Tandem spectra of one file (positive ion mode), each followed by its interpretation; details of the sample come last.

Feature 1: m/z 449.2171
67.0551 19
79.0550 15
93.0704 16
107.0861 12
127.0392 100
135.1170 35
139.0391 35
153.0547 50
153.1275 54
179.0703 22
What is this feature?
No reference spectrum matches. Formula: undetermined. Low-mass fragments fit 153.0547 C8H9O3+, 135.1170 C10H15+, 127.0392 C6H7O3+. It comes off at 3.0 min.

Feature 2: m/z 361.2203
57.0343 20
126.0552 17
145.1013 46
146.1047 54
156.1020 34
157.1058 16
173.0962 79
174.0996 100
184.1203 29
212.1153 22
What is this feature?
Ion formula probably C21H30NO4+. The selected precursor is its M+1 isotope peak. It comes off at 3.0 min.

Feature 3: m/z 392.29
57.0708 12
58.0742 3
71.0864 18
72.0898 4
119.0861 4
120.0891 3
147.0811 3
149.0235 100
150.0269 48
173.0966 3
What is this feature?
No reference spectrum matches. Formula: undetermined. Low-mass fragments fit 149.0235 C8H5O3+, 71.0864 C5H11+. It comes off at 3.1 min.

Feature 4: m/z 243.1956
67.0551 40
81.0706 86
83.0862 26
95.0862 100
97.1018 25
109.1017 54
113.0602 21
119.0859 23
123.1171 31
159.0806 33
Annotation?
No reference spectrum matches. Formula: undetermined. Low-mass fragments fit 109.1017 C8H13+, 95.0862 C7H11+, 81.0706 C6H9+. It comes off at 3.1 min.

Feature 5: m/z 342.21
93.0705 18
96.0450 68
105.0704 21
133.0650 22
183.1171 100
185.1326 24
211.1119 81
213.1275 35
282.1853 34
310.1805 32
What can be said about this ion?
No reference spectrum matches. Formula: undetermined. Low-mass fragments fit 105.0704 C8H9+, 96.0450 C5H6NO+, 93.0705 C7H9+. It comes off at 3.1 min.

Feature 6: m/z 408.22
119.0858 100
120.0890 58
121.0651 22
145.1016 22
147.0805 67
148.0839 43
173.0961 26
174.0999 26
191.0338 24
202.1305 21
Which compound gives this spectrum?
[M+NH4]+ of C21H27NO6; best candidate, uncertain: Epolactaene, CC=C(C=C(C)C=CCCC=C(C)C(=O)C12OC1C(C)(O)N=C2O)C(=O)OC. The selected precursor is its M+1 isotope peak. It comes off at 3.1 min.

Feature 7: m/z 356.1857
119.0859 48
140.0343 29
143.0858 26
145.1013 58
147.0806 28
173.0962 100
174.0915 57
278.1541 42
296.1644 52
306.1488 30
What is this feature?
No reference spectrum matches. Formula: undetermined. Low-mass fragments fit 145.1013 C11H13+, 140.0343 C6H6NO3+, 119.0859 C9H11+. It comes off at 3.1 min.

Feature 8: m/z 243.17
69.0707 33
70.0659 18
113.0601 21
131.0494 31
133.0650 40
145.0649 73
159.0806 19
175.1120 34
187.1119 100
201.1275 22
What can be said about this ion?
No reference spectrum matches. Formula: undetermined. Low-mass fragments fit 113.0601 C6H9O2+, 70.0659 C4H8N+, 69.0707 C5H9+. It comes off at 3.1 min.

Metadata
Species: Penicillium sp.
MS platform: Q-Exactive Plus
Preparation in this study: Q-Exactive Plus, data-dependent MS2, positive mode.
Method: Q-Exactive Plus, ddMS2, positive mode
Medium: potato dextrose broth, SPE-depleted
Dataset: Penicillium sp SPE DepletedMedia
Tags: Penicillium
